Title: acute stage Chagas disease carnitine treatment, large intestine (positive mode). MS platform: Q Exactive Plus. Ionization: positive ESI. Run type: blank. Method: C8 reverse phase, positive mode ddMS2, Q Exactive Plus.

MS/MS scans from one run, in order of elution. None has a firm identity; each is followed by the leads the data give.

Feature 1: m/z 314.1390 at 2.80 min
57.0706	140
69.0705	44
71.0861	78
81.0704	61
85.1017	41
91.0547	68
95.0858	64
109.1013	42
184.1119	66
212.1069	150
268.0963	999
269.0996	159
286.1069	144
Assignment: [M+H]+ of C18H19NO4; best candidate, uncertain: Coumarin 314, CCOC(=O)c1cc2cc3c4c(c2oc1=O)CCCN4CCC3.

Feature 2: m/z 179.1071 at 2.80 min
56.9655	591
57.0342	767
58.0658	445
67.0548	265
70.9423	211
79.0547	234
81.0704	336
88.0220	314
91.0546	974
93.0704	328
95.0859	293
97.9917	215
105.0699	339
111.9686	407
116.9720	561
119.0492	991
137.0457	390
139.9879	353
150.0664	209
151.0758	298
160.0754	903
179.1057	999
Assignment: Neutral losses: C2H4 to 151.0758. Low-mass fragments fit 151.0758 C9H11O2+, 105.0699 C8H9+, 95.0859 C7H11+, 93.0704 C7H9+, 91.0546 C7H7+, 81.0704 C6H9+, 79.0547 C6H7+, 67.0548 C5H7+. Possible markers: 91.0546 (benzyl or tropylium).

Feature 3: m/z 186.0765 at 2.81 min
55.0550	229	C4H7+
60.0451	558	C2H6NO+
70.0657	692	C4H8N+
72.0816	188	C4H10N+
81.0704	215	C6H9+
83.0859	197	C6H11+
84.0449	580	C4H6NO+
84.9602	266
88.0219	482
98.0603	285	C5H8NO+ (loss of C3H4O3)
114.9564	694
115.9639	422
116.9520	278
116.9721	999
117.9799	475
118.9675	425
119.9752	209
126.0551	788	C6H8NO2+ (loss of C2H4O2)
138.0548	207	C7H8NO2+ (loss of CH4O2)
139.9882	239
140.0704	237	C7H10NO2+ (loss of CH2O2)
144.0656	296	C6H10NO3+ (loss of C2H2O)
Assignment: Ion C8H12NO4+, likely [M+H]+ of C8H11NO4; structure open. (p = 0.73)

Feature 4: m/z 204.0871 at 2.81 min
55.0549	276	C4H7+
58.0656	300	C3H8N+
60.0451	653	C2H6NO+
67.0548	399	C5H7+
72.0813	488	C4H10N+
84.0448	876	C4H6NO+
84.0813	582	C5H10N+
85.0286	290	C4H5O2+
86.0968	439	C5H12N+
91.0546	460	C7H7+
93.0702	392	C7H9+
96.0446	248	C5H6NO+
98.0601	246	C5H8NO+
105.0699	254
112.1123	999
113.9636	980
116.0528	303
126.0550	894	C6H8NO2+ (loss of C2H6O3)
129.1387	809
138.0549	858	C7H8NO2+ (loss of CH6O3)
144.0652	408	C6H10NO3+ (loss of C2H4O2)
149.0230	277
Assignment: Best ion formula, uncertain: C8H14NO5+. (p = 0.71).
Candidates for C8H15NO6 [M+H-H2O]+, with the chance of each: N-acetylglucosamine, CC(=O)NC1C(O)OC(CO)C(O)C1O: 0.17; none of these: 0.83

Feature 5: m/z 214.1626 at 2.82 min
55.0550	169	C4H7+
57.0705	184	C4H9+
61.0111	999	C2H5S+
67.0548	135	C5H7+
69.0704	196	C5H9+
70.0657	150	C4H8N+
72.0813	366	C4H10N+
75.0265	224	C3H7S+
77.0059	254
79.0215	345
81.0704	142	C6H9+
84.0813	282	C5H10N+
88.0760	337
93.0368	134
95.0162	240
95.0860	210	C7H11+
102.0372	155	C4H8NS+
112.1122	170	C7H14N+
117.0733	215	C6H13S+ (loss of C6H11N)
173.1357	342	C10H21S+ (loss of C2H3N)
191.1461	512
214.1626	133	C12H24NS+ (precursor)
Assignment: Best ion formula, uncertain: C12H24NS+. The call may need more than this one scan. (p = 0.67)

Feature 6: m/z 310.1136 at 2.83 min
55.0549	462	C4H7+
57.0706	442	C4H9+
60.0450	377	C2H6NO+
67.0548	557	C5H7+
69.0705	562	C5H9+
81.0703	625	C6H9+
83.0860	309	C6H11+
92.0499	304	C6H6N+
93.0699	341	C7H9+
95.0858	501	C7H11+
105.0701	384	C8H9+
108.0446	703	C6H6NO+
109.1015	274	C8H13+
112.0396	282	C5H6NO2+
121.0285	945	C7H5O2+
156.0112	447
156.0767	633
167.0334	407	C8H7O4+
197.0446	326	C9H9O5+
209.1167	486
237.1112	556
274.0919	999	C11H16NO7+ (loss of 2 H2O)
Assignment: Tentatively N-acetylneuraminate, CC(=O)NC1C(O)CC(O)(C(=O)O)OC1C(O)C(O)CO or a related isomer (C11H19NO9, [M+H]+). (p = 0.59).
Candidates for C11H19NO9 [M+H]+, with the chance of each: N-acetylneuraminate, CC(=O)NC1C(O)CC(O)(C(=O)O)OC1C(O)C(O)CO: 0.21; Aceneuramic acid, CC(=O)NC(C(O)CC(=O)C(=O)O)C(O)C(O)C(O)CO: 0.14; CC(=O)NC1C(O)CC(O)(OC=O)OC1C(O)C(O)CO: 0.06; CC(=O)NC(C(O)C(O)CO)C1OC(O)(C(=O)O)CC1O: 0.06; CC(=O)NC1C(C(=O)O)OC(C(O)C(O)CO)C(O)C1O: 0.05; none of these: 0.48

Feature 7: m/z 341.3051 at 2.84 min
55.0550	232	C4H7+
57.0342	175	C3H5O+
57.0706	667	C4H9+
67.0549	316	C5H7+
69.0704	344	C5H9+
71.0860	307	C5H11+
72.0812	101
79.0547	118	C6H7+
81.0704	410	C6H9+
83.0860	225	C6H11+
85.1017	211	C6H13+
91.0546	60	C7H7+
95.0860	411	C7H11+
97.1014	203	C7H13+
107.0858	59	C8H11+
109.1014	200	C8H13+
116.0528	119
121.1012	89	C9H13+
184.0731	95
240.2317	144
339.2881	100
341.3042	999	C21H41O3+ (precursor)
Assignment: Tentatively the lipid MG 18:0 (C21H42O4, [M+H-H2O]+). (p = 0.68)

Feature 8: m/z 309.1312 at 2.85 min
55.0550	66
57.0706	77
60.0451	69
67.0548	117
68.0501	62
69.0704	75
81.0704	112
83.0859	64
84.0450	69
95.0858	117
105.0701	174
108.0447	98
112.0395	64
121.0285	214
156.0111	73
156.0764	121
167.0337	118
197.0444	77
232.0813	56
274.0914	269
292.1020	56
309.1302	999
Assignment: Low-mass fragments fit 112.0395 C5H6NO2+, 108.0447 C6H6NO+, 105.0701 C8H9+, 95.0858 C7H11+, 84.0450 C4H6NO+, 83.0859 C6H11+, 81.0704 C6H9+, 69.0704 C5H9+, 68.0501 C4H6N+, 67.0548 C5H7+. Possible markers: 84.0450 (glutamate or glutamine fragment).

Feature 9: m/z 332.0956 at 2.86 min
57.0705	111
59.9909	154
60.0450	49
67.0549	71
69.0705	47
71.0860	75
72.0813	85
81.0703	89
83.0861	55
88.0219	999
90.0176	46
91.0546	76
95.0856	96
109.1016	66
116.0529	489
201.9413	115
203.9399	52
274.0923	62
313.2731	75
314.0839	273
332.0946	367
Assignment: Ion C11H19NNaO9+, likely [M+Na]+ of C11H19NO9; structure open. Much of the strong signal is not assigned to this ion.

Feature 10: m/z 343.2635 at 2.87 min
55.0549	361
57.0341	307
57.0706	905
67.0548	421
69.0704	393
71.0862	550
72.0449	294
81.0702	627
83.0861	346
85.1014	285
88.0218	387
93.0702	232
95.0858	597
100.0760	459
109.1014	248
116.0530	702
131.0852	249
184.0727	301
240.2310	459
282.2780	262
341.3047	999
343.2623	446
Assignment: Low-mass fragments fit 109.1014 C8H13+, 100.0760 C5H10NO+, 95.0858 C7H11+, 93.0702 C7H9+, 85.1014 C6H13+, 83.0861 C6H11+, 81.0702 C6H9+, 72.0449 C3H6NO+, 71.0862 C5H11+, 69.0704 C5H9+, 67.0548 C5H7+.

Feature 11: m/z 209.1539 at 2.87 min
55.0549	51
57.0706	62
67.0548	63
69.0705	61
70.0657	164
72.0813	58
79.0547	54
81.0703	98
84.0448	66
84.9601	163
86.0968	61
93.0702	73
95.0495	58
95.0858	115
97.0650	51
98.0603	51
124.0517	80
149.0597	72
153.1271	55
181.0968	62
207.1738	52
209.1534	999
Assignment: Low-mass fragments fit 97.0650 C6H9O+, 95.0858 C7H11+, 95.0495 C6H7O+, 93.0702 C7H9+, 86.0968 C5H12N+, 81.0703 C6H9+, 79.0547 C6H7+, 72.0813 C4H10N+, 69.0705 C5H9+, 67.0548 C5H7+. Possible markers: 86.0968 (leucine or isoleucine immonium).

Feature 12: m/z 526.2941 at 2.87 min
55.0549	86	C4H7+
57.0342	87	C3H5O+
67.0548	381	C5H7+
69.0704	67	C5H9+
79.0547	316	C6H7+
81.0703	246	C6H9+
88.0397	122	C3H6NO2+
91.0546	357	C7H7+
93.0702	224	C7H9+
95.0859	146	C7H11+
98.9844	91	H4O4P+
105.0702	175	C8H9+
107.0857	93	C8H11+
117.0700	78	C9H9+
119.0856	121	C9H11+
120.9662	120
131.0855	95	C10H11+
164.0083	99
341.3042	166
385.2730	999
386.2765	253
481.2330	71
Assignment: Best ion formula, uncertain: C27H45NO7P+. (p = 0.76)

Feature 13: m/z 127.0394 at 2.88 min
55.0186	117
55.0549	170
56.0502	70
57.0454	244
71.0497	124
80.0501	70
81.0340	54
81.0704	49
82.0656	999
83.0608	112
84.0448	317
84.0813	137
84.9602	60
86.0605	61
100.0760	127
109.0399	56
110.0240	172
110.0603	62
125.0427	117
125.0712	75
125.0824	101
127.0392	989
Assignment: Low-mass fragments fit 81.0340 C5H5O+, 71.0497 C4H7O+.

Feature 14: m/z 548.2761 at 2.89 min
55.0549	245	C4H7+
57.0707	305	C4H9+
67.0548	687	C5H7+
79.0547	519	C6H7+
81.0704	514	C6H9+
86.0968	311	C5H12N+
91.0546	447	C7H7+
93.0702	399	C7H9+
95.0858	413	C7H11+
104.1073	500	C5H14NO+
105.0702	279	C8H9+
120.9661	953
124.9376	605
164.0080	745	C2H8NNaO4P+
167.9798	318
184.0733	657
207.9979	267	C3H8NNaO6P+
407.2544	261
461.2634	325
505.2329	999	C25H39NaO7P+ (loss of C2H5N)
506.2348	249
548.2767	669	C27H44NNaO7P+ (precursor)
Assignment: Best ion formula, uncertain: C27H44NNaO7P+. Likely class: Glycerophospholipids. A better scan would help confirm this. (p = 0.87)

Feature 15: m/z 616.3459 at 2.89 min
57.0706	80	C4H9+
62.0607	77	C2H8NO+
67.0548	127	C5H7+
70.0657	138	C4H8N+
71.0861	73	C5H11+
79.0547	77	C6H7+
81.0702	152	C6H9+
84.0813	154	C5H10N+
86.0604	168	C4H8NO+
86.0967	136	C5H12N+
93.0702	73	C7H9+
95.0860	191	C7H11+
98.9845	306	H4O4P+
109.0286	173	C6H5O2+
148.0042	198
184.0739	79	C5H15NO4P+
207.0060	114	C6H8O6P+
243.0260	122	C6H12O8P+
264.2676	80
268.0575	135	C12H12O7+•
286.0681	999	C12H14O8+•
313.2734	222
Assignment: Ion C27H55NO12P+, likely [M+H]+ of C27H54NO12P; structure open. Likely class: Glycerophospholipids. A better scan would help confirm this. (p = 0.88).
Candidates for C27H54NO12P [M+H]+, with the chance of each: CCCCCCCCCCCCCCCC(=O)OCC(O)COP(=O)(O)OCCNCC1(O)OCC(O)C(O)C1O: 0.21; CCCCCCCCCCCCCCCC(=O)OC(CO)COP(=O)(O)OCCNCC1(O)OCC(O)C(O)C1O: 0.08; none of these: 0.71

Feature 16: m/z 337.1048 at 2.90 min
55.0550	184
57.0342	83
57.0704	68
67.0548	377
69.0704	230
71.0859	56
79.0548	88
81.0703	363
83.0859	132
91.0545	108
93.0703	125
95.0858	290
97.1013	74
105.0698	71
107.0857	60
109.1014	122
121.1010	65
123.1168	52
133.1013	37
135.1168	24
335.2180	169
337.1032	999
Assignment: Formula candidates: C13H22O8P+, score 0.53; C18H18NaO5+, score 0.11. Under C13H22O8P+: fragment formulas: 135.1168 C10H15+, 133.1013 C10H13+, 123.1168 C9H15+, 121.1010 C9H13+, 109.1014 C8H13+, 107.0857 C8H11+, 105.0698 C8H9+, 97.1013 C7H13+, 95.0858 C7H11+, 93.0703 C7H9+, 91.0545 C7H7+, 83.0859 C6H11+, 81.0703 C6H9+, 79.0548 C6H7+, 71.0859 C5H11+, 69.0704 C5H9+, 67.0548 C5H7+, 57.0704 C4H9+, 57.0342 C3H5O+, 55.0550 C4H7+.

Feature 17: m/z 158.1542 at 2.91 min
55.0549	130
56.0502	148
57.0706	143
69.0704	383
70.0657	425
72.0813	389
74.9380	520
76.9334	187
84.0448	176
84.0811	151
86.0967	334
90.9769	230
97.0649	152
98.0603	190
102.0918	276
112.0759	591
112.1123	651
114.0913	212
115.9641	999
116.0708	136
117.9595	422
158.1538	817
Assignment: Ion C9H20NO+, likely [M+H]+ of C9H19NO; structure open.

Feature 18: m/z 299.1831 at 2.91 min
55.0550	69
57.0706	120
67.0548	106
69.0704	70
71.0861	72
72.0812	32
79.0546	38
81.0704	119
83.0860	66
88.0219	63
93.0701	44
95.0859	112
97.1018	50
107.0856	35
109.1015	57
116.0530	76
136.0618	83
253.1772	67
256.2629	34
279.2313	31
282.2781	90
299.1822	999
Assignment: Neutral losses: CH2O2 to 253.1772. Low-mass fragments fit 136.0618 C5H6N5+, 109.1015 C8H13+, 107.0856 C8H11+, 97.1018 C7H13+, 95.0859 C7H11+, 93.0701 C7H9+, 83.0860 C6H11+, 81.0704 C6H9+, 79.0546 C6H7+, 72.0812 C4H10N+, 71.0861 C5H11+, 69.0704 C5H9+, 67.0548 C5H7+. Possible markers: 136.0618 (protonated adenine).

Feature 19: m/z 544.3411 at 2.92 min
60.0815	96	C3H10N+
67.0548	53	C5H7+
79.0548	53	C6H7+
81.0704	52	C6H9+
84.0812	54	C5H10N+
86.0968	401	C5H12N+
93.0703	49	C7H9+
95.0860	53	C7H11+
98.9844	54	H4O4P+
104.1073	440	C5H14NO+
124.9375	88
124.9999	202	C2H6O4P+
146.9818	46
167.9794	49
184.0732	999	C5H15NO4P+
361.2734	105	C23H37O3+
544.3383	113	C28H51NO7P+ (precursor)
Assignment: Tentatively the lipid LPC 20:4 (C28H50NO7P, [M+H]+). (p = 0.61)

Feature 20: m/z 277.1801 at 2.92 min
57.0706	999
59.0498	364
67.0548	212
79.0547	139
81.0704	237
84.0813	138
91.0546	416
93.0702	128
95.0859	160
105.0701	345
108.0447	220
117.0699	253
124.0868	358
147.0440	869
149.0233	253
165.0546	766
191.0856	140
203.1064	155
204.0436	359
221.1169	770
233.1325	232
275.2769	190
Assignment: Neutral losses: C4H8 to 221.1169. Low-mass fragments fit 149.0233 C8H5O3+, 117.0699 C9H9+, 105.0701 C8H9+, 95.0859 C7H11+, 93.0702 C7H9+, 91.0546 C7H7+, 84.0813 C5H10N+, 81.0704 C6H9+, 79.0547 C6H7+, 67.0548 C5H7+. Possible markers: 149.0233 (phthalate), 91.0546 (benzyl or tropylium).

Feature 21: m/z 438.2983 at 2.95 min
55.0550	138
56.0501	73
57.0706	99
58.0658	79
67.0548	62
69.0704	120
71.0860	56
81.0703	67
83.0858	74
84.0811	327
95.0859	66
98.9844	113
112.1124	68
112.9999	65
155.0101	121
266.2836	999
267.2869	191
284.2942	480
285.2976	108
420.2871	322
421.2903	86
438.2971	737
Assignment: The ion is C21H45NO6P+.

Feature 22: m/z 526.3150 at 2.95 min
57.0706	283	C4H9+
60.0451	146	C2H6NO+
67.0548	212	C5H7+
71.0861	199	C5H11+
79.0547	139	C6H7+
81.0703	216	C6H9+
85.1016	139	C6H13+
86.0968	117	C5H12N+
88.0397	770	C3H6NO2+
91.0546	168	C7H7+
93.0702	118	C7H9+
95.0858	188	C7H11+
98.9844	416	H4O4P+
104.1072	199	C5H14NO+
106.0501	324	C3H8NO3+
155.0102	327	C3H8O5P+
184.0733	253	C5H15NO4P+
341.3041	999
342.3080	206
385.2727	283	C18H42O6P+
387.2884	164
421.2706	226
Assignment: The ion is C24H49NO9P+. Likely class: Glycerophospholipids. (p = 1.00)
